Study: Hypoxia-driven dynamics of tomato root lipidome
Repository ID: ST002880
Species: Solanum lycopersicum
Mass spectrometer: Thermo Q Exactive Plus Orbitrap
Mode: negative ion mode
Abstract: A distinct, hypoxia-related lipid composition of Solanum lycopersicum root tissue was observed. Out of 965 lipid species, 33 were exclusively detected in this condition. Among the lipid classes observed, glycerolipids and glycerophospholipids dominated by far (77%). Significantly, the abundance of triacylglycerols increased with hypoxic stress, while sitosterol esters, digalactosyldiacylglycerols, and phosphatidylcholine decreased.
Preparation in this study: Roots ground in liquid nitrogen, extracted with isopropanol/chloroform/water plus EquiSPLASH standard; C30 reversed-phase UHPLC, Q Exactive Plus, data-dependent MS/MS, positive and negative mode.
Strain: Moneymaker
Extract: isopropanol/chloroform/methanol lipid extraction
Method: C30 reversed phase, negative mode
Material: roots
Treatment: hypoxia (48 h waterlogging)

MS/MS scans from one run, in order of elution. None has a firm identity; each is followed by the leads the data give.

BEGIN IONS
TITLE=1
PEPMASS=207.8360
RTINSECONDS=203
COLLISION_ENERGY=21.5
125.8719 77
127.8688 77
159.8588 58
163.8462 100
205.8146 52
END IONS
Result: Likely inorganic or metal-containing ion. Confidence 0.80.

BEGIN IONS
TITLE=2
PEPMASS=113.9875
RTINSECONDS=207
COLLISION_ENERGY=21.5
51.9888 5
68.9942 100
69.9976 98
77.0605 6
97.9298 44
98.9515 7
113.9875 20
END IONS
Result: Losses from the precursor: CO2 to 69.9976. Formula: undetermined. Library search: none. The spectrum may be mixed.

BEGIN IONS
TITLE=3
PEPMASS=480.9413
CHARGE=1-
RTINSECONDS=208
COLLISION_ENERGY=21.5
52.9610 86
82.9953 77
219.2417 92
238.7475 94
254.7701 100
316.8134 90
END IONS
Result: Likely inorganic or metal-containing ion. Confidence 0.65.

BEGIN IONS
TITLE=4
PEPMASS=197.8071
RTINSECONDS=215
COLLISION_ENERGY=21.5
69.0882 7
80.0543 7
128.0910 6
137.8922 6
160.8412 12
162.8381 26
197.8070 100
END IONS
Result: Likely inorganic or metal-containing ion. Confidence 0.80.

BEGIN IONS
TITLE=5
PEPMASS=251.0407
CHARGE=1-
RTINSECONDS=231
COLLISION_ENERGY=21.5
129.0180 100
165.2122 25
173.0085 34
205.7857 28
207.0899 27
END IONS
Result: Tentative composition C8H11O9-. This scan alone may not settle the call.

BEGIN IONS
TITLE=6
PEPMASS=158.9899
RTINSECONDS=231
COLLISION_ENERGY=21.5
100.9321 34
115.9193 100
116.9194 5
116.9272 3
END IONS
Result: Likely inorganic or metal-containing ion. Confidence 0.80. The spectrum may be mixed.

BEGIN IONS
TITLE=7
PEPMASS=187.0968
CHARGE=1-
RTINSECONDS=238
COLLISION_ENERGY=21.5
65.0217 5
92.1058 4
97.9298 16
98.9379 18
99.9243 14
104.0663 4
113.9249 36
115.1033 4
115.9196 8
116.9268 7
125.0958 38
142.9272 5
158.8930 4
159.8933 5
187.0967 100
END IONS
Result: Likely inorganic or metal-containing ion. This scan alone may not settle the call. Confidence 0.78.

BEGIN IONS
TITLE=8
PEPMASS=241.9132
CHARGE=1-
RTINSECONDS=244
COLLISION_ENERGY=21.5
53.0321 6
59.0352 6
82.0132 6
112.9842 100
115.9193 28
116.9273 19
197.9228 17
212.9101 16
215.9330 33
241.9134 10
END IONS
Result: Likely inorganic or metal-containing ion. Confidence 0.80.
